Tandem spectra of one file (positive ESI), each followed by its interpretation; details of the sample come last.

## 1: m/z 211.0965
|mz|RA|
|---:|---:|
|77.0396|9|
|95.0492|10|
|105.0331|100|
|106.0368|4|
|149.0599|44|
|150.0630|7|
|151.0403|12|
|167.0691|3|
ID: Peaks explained: 151.0403 C8H7O3+, 149.0599 C9H9O2+, 105.0331 C7H5O+, 95.0492 C6H7O+, 77.0396 C6H5+. Likely 2-(2-Hydroxyethoxy)ethyl benzoate, O=C(OCCOCCO)c1ccccc1 (C11H14O4, [M+H]+). Elutes at 51 s.
Possible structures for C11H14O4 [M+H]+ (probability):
- 2-(2-Hydroxyethoxy)ethyl benzoate, O=C(OCCOCCO)c1ccccc1: 0.73
- none of these: 0.27

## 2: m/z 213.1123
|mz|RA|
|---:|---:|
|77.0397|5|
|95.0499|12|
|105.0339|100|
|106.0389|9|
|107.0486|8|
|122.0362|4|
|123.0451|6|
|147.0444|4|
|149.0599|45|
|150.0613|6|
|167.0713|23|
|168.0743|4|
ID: Peaks explained: 167.0713 C9H11O3+, 149.0599 C9H9O2+, 105.0339 C7H5O+. Ion C11H17O4+, likely [M+H]+ of C11H16O4; structure open. Elutes at 147 s.
Possible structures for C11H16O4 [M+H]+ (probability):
- 4-(3-hydroxypropyl)-2,6-dimethoxyphenol, COc1cc(CCCO)cc(OC)c1O: 0.11
- 2-[2-hydroxyethoxy(phenyl)methoxy]ethanol, OCCOC(OCCO)c1ccccc1: 0.04
- none of these: 0.85

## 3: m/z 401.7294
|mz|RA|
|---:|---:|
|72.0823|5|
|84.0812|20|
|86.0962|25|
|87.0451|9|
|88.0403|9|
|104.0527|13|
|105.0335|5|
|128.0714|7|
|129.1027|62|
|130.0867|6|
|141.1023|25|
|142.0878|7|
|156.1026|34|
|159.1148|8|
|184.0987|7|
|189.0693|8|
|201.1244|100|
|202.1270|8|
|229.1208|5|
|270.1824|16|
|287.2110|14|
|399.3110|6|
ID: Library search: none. Formula: undetermined. Small ions: 142.0878 C7H12NO2+, 88.0403 C3H6NO2+, 87.0451 C4H7O2+, 86.0962 C5H12N+, 84.0812 C5H10N+, 72.0823 C4H10N+. Elutes at 162 s.

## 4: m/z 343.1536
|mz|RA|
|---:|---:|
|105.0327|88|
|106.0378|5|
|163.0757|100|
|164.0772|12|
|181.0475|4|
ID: Assigned ions: 163.0757 C10H11O2+, 105.0327 C7H5O+. [M+H]+ of C20H22O5; best candidate, uncertain: Di(propylene glycol) dibenzoate, CC(COCC(C)OC(=O)c1ccccc1)OC(=O)c1ccccc1. Elutes at 102 s.
Possible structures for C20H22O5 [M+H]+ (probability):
- Di(propylene glycol) dibenzoate, CC(COCC(C)OC(=O)c1ccccc1)OC(=O)c1ccccc1: 0.61
- 2-(2-benzoyloxypropoxy)propyl benzoate, CC(COC(=O)c1ccccc1)OCC(C)OC(=O)c1ccccc1: 0.11
- 3-(3-benzoyloxypropoxy)propyl benzoate, O=C(OCCCOCCCOC(=O)c1ccccc1)c1ccccc1: 0.10
- 2-(1-benzoyloxypropan-2-yloxy)propyl benzoate, CC(COC(=O)c1ccccc1)OC(C)COC(=O)c1ccccc1: 0.09
- none of these: 0.09

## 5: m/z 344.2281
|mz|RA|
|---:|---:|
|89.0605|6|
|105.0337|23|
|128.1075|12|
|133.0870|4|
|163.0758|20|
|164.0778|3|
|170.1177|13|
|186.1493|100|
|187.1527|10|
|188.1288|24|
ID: Main product ions: 188.1288 C9H18NO3+, 186.1493 C10H20NO2+, 170.1177 C9H16NO2+, 163.0758 C10H11O2+, 105.0337 C7H5O+, 89.0605 C4H9O2+. Best ion formula, uncertain: C14H34NO8+. Likely class: Organooxygen compounds. Elutes at 158 s.

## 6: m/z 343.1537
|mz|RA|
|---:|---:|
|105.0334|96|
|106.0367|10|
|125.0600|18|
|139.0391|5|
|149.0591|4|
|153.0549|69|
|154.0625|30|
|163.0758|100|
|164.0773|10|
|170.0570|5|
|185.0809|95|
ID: Assigned ions: 185.0809 C9H13O4+, 163.0758 C10H11O2+, 153.0549 C8H9O3+, 105.0334 C7H5O+. [M+H]+ of C20H22O5; probably Di(propylene glycol) dibenzoate, CC(COCC(C)OC(=O)c1ccccc1)OC(=O)c1ccccc1 or a near isomer. Elutes at 133 s.
Possible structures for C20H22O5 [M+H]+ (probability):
- Di(propylene glycol) dibenzoate, CC(COCC(C)OC(=O)c1ccccc1)OC(=O)c1ccccc1: 0.39
- 2-(2-benzoyloxypropoxy)propyl benzoate, CC(COC(=O)c1ccccc1)OCC(C)OC(=O)c1ccccc1: 0.17
- 3-(3-benzoyloxypropoxy)propyl benzoate, O=C(OCCCOCCCOC(=O)c1ccccc1)c1ccccc1: 0.09
- 2-(1-benzoyloxypropan-2-yloxy)propyl benzoate, CC(COC(=O)c1ccccc1)OC(C)COC(=O)c1ccccc1: 0.04
- none of these: 0.31

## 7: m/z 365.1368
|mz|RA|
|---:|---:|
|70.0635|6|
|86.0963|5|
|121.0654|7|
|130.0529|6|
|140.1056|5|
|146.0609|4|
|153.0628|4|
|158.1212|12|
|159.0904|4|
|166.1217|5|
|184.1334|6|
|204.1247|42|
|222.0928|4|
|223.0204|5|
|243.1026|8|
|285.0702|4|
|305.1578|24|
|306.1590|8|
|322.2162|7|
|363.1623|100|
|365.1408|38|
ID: Best ion formula, uncertain: C20H22NaO5+. Another ion of the same compound would help confirm this. Some main peaks are unassigned, so the spectrum may be mixed. Elutes at 159 s.

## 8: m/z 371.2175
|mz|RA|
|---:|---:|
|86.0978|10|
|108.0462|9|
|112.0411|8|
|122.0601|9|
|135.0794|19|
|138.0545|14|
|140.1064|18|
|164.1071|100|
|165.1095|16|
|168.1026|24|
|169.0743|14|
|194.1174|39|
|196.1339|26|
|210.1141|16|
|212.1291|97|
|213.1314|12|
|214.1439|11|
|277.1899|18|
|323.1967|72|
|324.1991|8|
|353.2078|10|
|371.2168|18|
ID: Assigned ions: 323.1967 C17H27N2O4+, 212.1291 C11H18NO3+, 196.1339 C11H18NO2+, 194.1174 C11H16NO2+, 168.1026 C9H14NO2+, 164.1071 C10H14NO+. Best ion formula, uncertain: C18H31N2O6+. Elutes at 144 s.

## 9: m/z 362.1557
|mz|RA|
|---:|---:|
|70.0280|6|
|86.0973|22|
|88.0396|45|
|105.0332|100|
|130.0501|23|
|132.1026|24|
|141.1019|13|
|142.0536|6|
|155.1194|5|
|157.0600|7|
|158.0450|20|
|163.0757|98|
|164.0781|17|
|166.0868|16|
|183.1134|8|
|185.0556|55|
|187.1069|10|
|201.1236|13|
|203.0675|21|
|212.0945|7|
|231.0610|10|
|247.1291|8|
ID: Peaks explained: 185.0556 C7H9N2O4+, 163.0757 C10H11O2+, 105.0332 C7H5O+, 88.0396 C3H6NO2+. Best ion formula, uncertain: C14H24N3O8+. Elutes at 51 s.
Possible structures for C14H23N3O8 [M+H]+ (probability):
- Asp-Asp-Ile, CCC(C)C(NC(=O)C(CC(=O)O)NC(=O)C(N)CC(=O)O)C(=O)O: 0.15
- Asp-Asp-Leu, CC(C)CC(NC(=O)C(CC(=O)O)NC(=O)C(N)CC(=O)O)C(=O)O: 0.13
- none of these: 0.72

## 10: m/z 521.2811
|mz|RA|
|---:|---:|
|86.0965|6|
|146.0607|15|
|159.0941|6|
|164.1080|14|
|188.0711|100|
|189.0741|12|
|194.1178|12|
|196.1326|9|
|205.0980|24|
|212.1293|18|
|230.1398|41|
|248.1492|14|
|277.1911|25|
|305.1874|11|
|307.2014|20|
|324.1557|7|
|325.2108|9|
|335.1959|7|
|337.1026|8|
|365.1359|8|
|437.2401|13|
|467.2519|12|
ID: Ion C22H41N4O10+, likely [M+H]+ of C22H40N4O10; structure open. This scan alone may not settle the call. Elutes at 63 s.

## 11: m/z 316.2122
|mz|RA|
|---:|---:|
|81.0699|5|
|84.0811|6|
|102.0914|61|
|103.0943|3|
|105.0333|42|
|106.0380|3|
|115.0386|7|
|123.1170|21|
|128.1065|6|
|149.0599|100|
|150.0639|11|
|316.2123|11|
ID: Ion C16H30NO5+, likely [M+H]+ of C16H29NO5; structure open. This scan alone may not settle the call. Elutes at 141 s.
Possible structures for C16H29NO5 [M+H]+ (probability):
- COC(=O)CCC(=O)OCCN1C(C)(C)CC(O)CC1(C)C: 0.09
- CC1(C)CC(OC(=O)CCCC(=O)O)CC(C)(C)N1CCO (in silico): 0.03
- none of these: 0.88

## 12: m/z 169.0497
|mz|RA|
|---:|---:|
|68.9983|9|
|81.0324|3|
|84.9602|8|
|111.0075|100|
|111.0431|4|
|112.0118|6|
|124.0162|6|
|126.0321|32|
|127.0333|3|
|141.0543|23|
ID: Assigned ions: 141.0543 C7H9O3+, 111.0075 C5H3O3+, 68.9983 C3HO2+. [M+H]+ of C8H8O4; best candidate, uncertain: 2,6-Dimethoxyquinone, COC1=CC(=O)C=C(OC)C1=O. Elutes at 106 s.
Possible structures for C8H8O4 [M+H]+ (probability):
- 2,6-Dimethoxyquinone, COC1=CC(=O)C=C(OC)C1=O: 0.60
- 2,5-Dimethoxy-1,4-benzoquinone, COC1=CC(=O)C(OC)=CC1=O: 0.14
- 4,5-dimethoxycyclohexa-3,5-diene-1,2-dione, COC1=CC(=O)C(=O)C=C1OC: 0.05
- 3,5-dimethoxycyclohexa-3,5-diene-1,2-dione, COC1=CC(=O)C(=O)C(OC)=C1: 0.04
- none of these: 0.17

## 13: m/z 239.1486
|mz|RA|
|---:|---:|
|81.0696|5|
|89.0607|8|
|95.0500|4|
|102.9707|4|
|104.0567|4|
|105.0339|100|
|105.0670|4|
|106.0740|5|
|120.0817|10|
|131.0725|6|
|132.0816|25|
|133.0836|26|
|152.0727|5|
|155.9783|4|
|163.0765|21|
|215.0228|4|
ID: Best ion formula, uncertain: C10H23O6+. Another ion of the same compound would help confirm this. Elutes at 62 s.

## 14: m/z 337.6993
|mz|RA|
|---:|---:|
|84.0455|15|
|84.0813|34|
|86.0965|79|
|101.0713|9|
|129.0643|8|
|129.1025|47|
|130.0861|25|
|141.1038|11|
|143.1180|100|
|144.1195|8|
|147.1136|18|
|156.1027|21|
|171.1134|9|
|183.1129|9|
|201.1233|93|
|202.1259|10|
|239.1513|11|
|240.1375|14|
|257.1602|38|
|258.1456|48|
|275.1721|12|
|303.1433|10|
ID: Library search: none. Formula: undetermined. Small ions: 101.0713 C4H9N2O+, 86.0965 C5H12N+, 84.0813 C5H10N+, 84.0455 C4H6NO+. Elutes at 145 s.

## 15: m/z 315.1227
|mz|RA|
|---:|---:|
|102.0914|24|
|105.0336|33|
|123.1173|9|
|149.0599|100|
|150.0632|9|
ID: Peaks explained: 149.0599 C9H9O2+, 105.0336 C7H5O+. [M+H]+ of C18H18O5; best candidate, uncertain: Diethylene glycol dibenzoate, O=C(OCCOCCOC(=O)c1ccccc1)c1ccccc1. Elutes at 139 s.
Possible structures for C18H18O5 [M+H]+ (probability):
- Diethylene glycol dibenzoate, O=C(OCCOCCOC(=O)c1ccccc1)c1ccccc1: 0.55
- none of these: 0.45

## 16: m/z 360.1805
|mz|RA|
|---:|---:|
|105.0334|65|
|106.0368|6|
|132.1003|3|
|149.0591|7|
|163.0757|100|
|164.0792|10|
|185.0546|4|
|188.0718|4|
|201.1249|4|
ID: Peaks explained: 163.0757 C10H11O2+, 149.0591 C9H9O2+, 105.0334 C7H5O+. [M+NH4]+ of C20H22O5; best candidate, uncertain: Di(propylene glycol) dibenzoate, CC(COCC(C)OC(=O)c1ccccc1)OC(=O)c1ccccc1. Elutes at 68 s.
Possible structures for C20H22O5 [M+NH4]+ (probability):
- Di(propylene glycol) dibenzoate, CC(COCC(C)OC(=O)c1ccccc1)OC(=O)c1ccccc1: 0.62
- 2-(2-benzoyloxypropoxy)propyl benzoate, CC(COC(=O)c1ccccc1)OCC(C)OC(=O)c1ccccc1: 0.14
- 2-(1-benzoyloxypropan-2-yloxy)propyl benzoate, CC(COC(=O)c1ccccc1)OC(C)COC(=O)c1ccccc1: 0.06
- 3-(3-benzoyloxypropoxy)propyl benzoate, O=C(OCCCOCCCOC(=O)c1ccccc1)c1ccccc1: 0.04
- none of these: 0.14

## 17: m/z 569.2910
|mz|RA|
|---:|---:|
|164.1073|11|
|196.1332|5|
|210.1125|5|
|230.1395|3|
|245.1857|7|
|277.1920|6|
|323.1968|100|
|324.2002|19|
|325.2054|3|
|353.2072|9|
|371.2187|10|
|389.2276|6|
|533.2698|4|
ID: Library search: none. Formula candidates: C24H45N2O13+, score 0.17. Elutes at 136 s.

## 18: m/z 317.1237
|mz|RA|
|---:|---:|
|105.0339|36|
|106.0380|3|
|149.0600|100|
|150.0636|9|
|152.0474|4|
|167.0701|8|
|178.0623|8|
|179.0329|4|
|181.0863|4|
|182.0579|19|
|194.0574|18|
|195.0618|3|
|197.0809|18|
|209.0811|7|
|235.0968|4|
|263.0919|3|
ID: Best ion formula, uncertain: C14H21O8+. The call may need more than this one scan. Elutes at 150 s.

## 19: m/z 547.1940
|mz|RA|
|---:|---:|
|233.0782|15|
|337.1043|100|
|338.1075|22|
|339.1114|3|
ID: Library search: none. Formula candidates: C26H31N2O11+, score 0.10. Elutes at 91 s.

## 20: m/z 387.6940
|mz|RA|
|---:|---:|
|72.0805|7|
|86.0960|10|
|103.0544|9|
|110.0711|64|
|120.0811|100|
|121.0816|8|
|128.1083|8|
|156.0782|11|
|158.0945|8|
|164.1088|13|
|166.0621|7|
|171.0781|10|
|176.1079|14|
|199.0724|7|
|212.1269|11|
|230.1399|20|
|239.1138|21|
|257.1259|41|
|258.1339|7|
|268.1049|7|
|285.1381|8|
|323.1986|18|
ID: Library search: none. Formula: undetermined. Small ions: 86.0960 C5H12N+, 72.0805 C4H10N+. Elutes at 153 s.

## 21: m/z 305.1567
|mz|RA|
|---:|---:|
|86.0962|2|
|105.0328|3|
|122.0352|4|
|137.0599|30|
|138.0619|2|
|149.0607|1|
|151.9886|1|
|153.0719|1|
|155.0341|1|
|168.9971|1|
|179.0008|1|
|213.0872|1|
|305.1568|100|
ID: Likely Hexaethylene glycol, OCCOCCOCCOCCOCCOCCO (C12H26O7, [M+Na]+). Another ion of the same compound would help confirm this. Elutes at 124 s.

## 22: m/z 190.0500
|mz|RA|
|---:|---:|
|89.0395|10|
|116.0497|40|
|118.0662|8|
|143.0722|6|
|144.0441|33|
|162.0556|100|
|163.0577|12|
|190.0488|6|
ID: Main product ions: 162.0556 C9H8NO2+, 144.0441 C9H6NO+, 116.0497 C8H6N+, 89.0395 C7H5+. Likely Kynurenic acid, O=C(O)c1cc(=O)c2ccccc2[nH]1 (C10H7NO3, [M+H]+). Elutes at 80 s.
Possible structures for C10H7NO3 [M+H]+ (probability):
- Kynurenic acid, O=C(O)c1cc(=O)c2ccccc2[nH]1: 0.79
- 8-hydroxy-2-quinolinecarboxylic acid, O=C(O)c1ccc2cccc(O)c2n1: 0.05
- none of these: 0.16

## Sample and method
Organism or sample type: Homo sapiens
Mass spectrometer: maXis
Preparation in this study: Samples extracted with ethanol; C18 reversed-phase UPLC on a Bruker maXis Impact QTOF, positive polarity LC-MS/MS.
Method: C18 RP-UPLC maXis Impact positive mode
Material: feces
Clinical group: healthy late preterm infant
Tags: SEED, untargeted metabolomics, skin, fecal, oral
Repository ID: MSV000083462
